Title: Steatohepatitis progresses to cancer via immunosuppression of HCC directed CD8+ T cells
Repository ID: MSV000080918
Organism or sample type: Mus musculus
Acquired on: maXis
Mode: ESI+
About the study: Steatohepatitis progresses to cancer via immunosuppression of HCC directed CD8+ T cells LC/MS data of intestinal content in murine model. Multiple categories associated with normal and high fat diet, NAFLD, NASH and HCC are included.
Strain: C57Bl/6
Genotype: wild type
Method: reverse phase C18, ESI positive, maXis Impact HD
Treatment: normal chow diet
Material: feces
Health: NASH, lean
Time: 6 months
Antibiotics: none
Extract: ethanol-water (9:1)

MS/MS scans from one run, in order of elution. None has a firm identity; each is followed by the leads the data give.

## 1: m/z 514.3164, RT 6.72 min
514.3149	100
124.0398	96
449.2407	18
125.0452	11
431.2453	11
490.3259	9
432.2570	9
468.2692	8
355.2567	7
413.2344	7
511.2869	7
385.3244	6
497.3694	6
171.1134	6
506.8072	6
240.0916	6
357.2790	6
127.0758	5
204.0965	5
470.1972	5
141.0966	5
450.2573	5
Ion formula probably C30H44NO6+. Estimated probability 0.57.
Peak formulas, by exact mass: 514.3149 precursor; 431.2453 C28H33NO3+•; 357.2790 C24H37O2+ (C6H7NO4 lost); 127.0758 C7H11O2+; 124.0398 C6H6NO2+

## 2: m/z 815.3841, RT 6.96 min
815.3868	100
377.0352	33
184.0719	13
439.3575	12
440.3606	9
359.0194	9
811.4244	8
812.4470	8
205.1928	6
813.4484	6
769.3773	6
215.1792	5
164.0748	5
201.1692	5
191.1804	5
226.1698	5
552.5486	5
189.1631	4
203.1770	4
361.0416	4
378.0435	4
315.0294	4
Losses from the precursor: CH2O2 to 769.3773. No formula scored well. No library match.

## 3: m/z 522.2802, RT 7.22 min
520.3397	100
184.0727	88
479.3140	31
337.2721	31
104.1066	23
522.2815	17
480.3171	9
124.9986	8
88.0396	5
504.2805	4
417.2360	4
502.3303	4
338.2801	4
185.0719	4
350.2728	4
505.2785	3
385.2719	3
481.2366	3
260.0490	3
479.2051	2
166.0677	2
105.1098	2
Composition C24H45NO9P+; not identified further. This scan alone may not settle the call. Estimated probability 0.90.
Peak formulas, by exact mass: 522.2815 precursor; 337.2721 C21H37O3+ (C3H8NO6P lost); 184.0727 C5H15NO4P+; 124.9986 C2H6O4P+; 104.1066 C5H14NO+; 88.0396 C3H6NO2+

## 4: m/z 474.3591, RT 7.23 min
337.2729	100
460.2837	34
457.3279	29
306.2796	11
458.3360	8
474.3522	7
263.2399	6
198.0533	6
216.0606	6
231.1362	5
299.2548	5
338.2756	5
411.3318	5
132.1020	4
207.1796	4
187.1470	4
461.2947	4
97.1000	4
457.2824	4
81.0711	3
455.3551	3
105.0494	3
C29H48NO4+; most likely C29H44O4 as [M+NH4]+. No structure assigned. This scan alone may not settle the call. Estimated probability 0.74.
Chance of each structure for C29H44O4 [M+NH4]+: 30-Norhederagenin, C=C1CCC2(C(=O)O)CCC3(C)C(=CCC4C5(C)CCC(O)C(C)(CO)C5CCC43C)C2C1 0.31; CC1C(O)CCC2(C)C1CCC1(C)C2C(=O)C=C2C3CC(C)(C(=O)O)CCC3(C)CCC21C 0.04; something else 0.65
Peak formulas, by exact mass: 474.3522 precursor; 457.3279 C29H45O4+ (NH3 lost); 337.2729 C21H37O3+ (C8H11NO lost); 306.2796 C20H36NO+ (C9H12O3 lost); 231.1362 C15H19O2+; 198.0533 C12H8NO2+

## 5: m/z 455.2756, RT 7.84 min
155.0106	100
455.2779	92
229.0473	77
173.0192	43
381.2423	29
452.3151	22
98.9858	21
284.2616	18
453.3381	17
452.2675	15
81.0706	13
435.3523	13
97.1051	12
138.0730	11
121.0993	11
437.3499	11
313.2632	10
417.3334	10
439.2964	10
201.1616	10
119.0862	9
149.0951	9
Ion formula probably C21H44O8P+. This scan alone may not settle the call.

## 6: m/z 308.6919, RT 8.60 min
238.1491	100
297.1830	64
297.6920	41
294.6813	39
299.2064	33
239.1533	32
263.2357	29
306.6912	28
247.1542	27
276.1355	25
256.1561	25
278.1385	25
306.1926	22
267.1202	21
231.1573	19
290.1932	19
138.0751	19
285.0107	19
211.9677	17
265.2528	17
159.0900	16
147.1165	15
No formula scored well. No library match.

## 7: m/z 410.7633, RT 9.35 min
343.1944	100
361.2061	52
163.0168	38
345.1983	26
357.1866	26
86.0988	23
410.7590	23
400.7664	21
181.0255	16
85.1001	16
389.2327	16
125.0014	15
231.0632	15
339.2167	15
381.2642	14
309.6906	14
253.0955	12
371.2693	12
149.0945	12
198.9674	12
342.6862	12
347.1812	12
Low-mass fragments fit 85.1001 C6H13+. No formula scored well. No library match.

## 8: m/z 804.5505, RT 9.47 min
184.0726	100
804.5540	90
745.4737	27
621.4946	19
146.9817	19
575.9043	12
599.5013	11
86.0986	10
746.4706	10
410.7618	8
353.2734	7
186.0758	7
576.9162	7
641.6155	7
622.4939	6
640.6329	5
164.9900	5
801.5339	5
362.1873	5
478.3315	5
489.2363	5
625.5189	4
C46H79NO8P+; most likely C46H78NO8P as [M+H]+. No structure assigned. Estimated probability 0.80.
Peak formulas, by exact mass: 804.5540 precursor; 746.4706 C42H69NO8P+ (C4H10 lost); 745.4737 C43H70O8P+ (C3H9N lost); 599.5013 C39H67O4+; 489.2363 C27H38O6P+; 478.3315 C31H44NO3+; 184.0726 C5H15NO4P+

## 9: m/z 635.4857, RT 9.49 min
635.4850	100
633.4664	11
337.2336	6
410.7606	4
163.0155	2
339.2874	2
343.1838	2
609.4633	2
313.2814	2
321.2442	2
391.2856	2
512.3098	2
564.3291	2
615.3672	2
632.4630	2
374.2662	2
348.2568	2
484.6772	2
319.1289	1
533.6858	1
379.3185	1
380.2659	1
Ion formula probably C36H68NaO7+.

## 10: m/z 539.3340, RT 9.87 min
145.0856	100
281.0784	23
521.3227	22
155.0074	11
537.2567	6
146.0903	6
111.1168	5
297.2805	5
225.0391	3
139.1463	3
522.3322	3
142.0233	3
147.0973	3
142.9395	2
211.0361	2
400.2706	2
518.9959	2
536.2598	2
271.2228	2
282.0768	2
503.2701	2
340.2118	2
Ion formula probably C26H52O9P+.
Peak formulas, by exact mass: 521.3227 C26H50O8P+ (H2O lost); 145.0856 C7H13O3+; 111.1168 C8H15+

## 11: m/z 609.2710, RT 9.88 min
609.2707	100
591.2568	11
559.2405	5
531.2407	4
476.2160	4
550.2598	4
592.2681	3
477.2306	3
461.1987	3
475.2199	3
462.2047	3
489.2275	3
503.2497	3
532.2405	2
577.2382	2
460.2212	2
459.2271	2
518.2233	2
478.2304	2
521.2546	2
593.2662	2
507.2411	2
Ion formula probably C35H37N4O6+. Class: Tetrapyrroles and derivatives. Estimated probability 0.70.
Peak formulas, by exact mass: 609.2707 precursor; 592.2681 C35H36N4O5+•; 591.2568 C35H35N4O5+ (H2O lost); 532.2405 C30H34N3O6+ (C5H3N lost); 531.2407 C33H31N4O3+ (C2H6O3 lost); 521.2546 C32H33N4O3+ (C3H4O3 lost); 507.2411 C31H31N4O3+ (C4H6O3 lost); 478.2304 C27H32N3O5+ (C8H5NO lost); 477.2306 C30H29N4O2+ (C5H8O4 lost); 476.2160 C27H30N3O5+ (C8H7NO lost); 475.2199 C28H31N2O5+ (C7H6N2O lost); 462.2047 C31H28NO3+ (C4H9N3O3 lost); 460.2212 C27H30N3O4+ (C8H7NO2 lost); 459.2271 C28H31N2O4+ (C7H6N2O2 lost)

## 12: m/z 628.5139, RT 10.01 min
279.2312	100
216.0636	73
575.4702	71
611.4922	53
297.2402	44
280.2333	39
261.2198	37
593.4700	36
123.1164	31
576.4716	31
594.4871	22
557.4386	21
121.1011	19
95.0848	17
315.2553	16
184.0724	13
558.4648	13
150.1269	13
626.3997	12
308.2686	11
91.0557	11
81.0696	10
Ion formula probably C36H70NO7+. Estimated probability 0.61.
Chance of each structure for C36H66O7 [M+NH4]+: CCCCCCCCCCCCCC(O)C1CCC(C(O)CCCCC(O)CCCCCC2CC(CC(C)=O)C(=O)O2)O1 0.14; something else 0.86
Peak formulas, by exact mass: 594.4871 C36H66O6+•; 558.4648 C36H62O4+•; 557.4386 C32H61O7+ (C4H9N lost); 315.2553 C21H33NO+•; 297.2402 C18H33O3+; 279.2312 C18H31O2+; 261.2198 C18H29O+; 184.0724 C9H12O4+•; 150.1269 C10H16N+; 123.1164 C9H15+; 121.1011 C9H13+; 95.0848 C7H11+; 81.0696 C6H9+

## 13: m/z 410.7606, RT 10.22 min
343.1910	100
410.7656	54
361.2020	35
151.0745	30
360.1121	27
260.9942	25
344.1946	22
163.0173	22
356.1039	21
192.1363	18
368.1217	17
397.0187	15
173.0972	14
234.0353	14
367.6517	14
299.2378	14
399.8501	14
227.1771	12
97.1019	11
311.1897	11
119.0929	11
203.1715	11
Low-mass fragments fit 97.1019 C7H13+. No formula scored well. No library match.

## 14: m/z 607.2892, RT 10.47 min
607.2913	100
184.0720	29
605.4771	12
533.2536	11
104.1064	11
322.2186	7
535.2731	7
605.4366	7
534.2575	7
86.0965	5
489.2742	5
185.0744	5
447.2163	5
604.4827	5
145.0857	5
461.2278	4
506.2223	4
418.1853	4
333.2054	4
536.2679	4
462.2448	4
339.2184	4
Low-mass fragments fit 104.1064 C5H14NO+, 86.0965 C5H12N+. Often a marker: 104.1064 (choline); isomers are possible. No formula scored well. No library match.

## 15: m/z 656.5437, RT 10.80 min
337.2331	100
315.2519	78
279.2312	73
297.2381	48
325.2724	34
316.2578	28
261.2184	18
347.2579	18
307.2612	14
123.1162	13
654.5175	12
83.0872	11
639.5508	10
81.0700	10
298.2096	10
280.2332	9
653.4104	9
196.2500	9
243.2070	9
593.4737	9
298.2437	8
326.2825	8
Ion formula probably C38H74NO7+. Estimated probability 0.53.
Peak formulas, by exact mass: 593.4737 C36H65O6+ (C2H9NO lost); 347.2579 C22H35O3+; 326.2825 C23H36N+; 325.2724 C20H37O3+; 315.2519 C18H35O4+; 307.2612 C20H35O2+; 279.2312 C18H31O2+; 123.1162 C9H15+; 81.0700 C6H9+

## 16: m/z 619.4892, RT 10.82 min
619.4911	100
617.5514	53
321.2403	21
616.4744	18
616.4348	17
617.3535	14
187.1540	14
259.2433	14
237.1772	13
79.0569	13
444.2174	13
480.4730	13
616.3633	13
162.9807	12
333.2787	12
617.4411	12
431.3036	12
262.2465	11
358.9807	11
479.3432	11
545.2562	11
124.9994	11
Ion formula probably C38H67O6+. This scan alone may not settle the call. Some main peaks are unassigned, so the spectrum may be mixed.

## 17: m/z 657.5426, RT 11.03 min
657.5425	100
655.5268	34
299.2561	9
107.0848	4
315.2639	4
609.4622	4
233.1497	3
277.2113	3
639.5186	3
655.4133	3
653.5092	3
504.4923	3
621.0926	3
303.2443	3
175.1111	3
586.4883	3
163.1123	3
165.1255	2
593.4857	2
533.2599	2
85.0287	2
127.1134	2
Low-mass fragments fit 163.1123 C11H15O+, 107.0848 C8H11+, 85.0287 C4H5O2+. No formula scored well. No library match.

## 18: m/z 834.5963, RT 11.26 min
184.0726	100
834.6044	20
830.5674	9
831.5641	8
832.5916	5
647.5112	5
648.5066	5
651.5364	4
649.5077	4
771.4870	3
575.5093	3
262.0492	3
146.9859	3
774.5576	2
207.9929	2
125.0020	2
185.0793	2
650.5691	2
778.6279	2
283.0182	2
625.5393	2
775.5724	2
Likely the lipid PC 40:6 (C48H84NO8P, [M+H]+). Estimated probability 0.78.
Peak formulas, by exact mass: 834.6044 precursor; 184.0726 C5H15NO4P+

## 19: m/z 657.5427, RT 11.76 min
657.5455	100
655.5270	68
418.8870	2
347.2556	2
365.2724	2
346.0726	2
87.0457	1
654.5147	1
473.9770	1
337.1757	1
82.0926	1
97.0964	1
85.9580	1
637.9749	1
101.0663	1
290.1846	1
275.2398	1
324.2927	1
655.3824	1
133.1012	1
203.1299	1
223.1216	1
Ion formula probably C40H74NaO5+. This scan alone may not settle the call.

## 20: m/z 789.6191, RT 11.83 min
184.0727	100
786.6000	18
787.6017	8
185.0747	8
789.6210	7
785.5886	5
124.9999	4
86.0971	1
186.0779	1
Likely the lipid PC 36:1 (C44H86NO8P, [M+H]+). The selected precursor is its M+1 isotope peak. Estimated probability 0.85.

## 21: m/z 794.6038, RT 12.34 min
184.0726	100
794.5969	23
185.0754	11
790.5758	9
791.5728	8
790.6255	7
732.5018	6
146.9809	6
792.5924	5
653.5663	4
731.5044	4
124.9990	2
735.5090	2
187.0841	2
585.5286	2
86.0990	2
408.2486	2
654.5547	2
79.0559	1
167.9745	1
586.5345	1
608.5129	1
C46H85NO7P+; most likely C46H84NO7P as [M+H]+. No structure assigned. Estimated probability 0.83.
Peak formulas, by exact mass: 184.0726 C5H15NO4P+

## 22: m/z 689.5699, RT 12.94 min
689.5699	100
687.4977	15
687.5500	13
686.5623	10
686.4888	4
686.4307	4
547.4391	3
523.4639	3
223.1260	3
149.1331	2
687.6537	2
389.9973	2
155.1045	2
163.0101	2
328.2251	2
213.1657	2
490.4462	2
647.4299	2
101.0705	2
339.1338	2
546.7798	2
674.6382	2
Low-mass fragments fit 149.1331 C11H17+, 101.0705 C4H9N2O+. No formula scored well. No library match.

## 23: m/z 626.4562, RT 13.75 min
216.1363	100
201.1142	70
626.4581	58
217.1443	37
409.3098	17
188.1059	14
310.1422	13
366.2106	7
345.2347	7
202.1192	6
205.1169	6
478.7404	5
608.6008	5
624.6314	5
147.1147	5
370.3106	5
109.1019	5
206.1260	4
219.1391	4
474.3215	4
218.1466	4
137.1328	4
Candidate ion formulas, none certain: C34H64N3O5S+ (score 0.09, explains 83%). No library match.

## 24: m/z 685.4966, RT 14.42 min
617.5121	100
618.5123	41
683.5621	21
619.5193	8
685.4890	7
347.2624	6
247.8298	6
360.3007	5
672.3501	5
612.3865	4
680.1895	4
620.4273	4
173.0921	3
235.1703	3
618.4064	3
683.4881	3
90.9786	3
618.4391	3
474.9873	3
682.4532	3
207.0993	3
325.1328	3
Candidate ion formulas, none certain: C35H70N2NaO9+ (score 0.08, explains 53%). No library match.
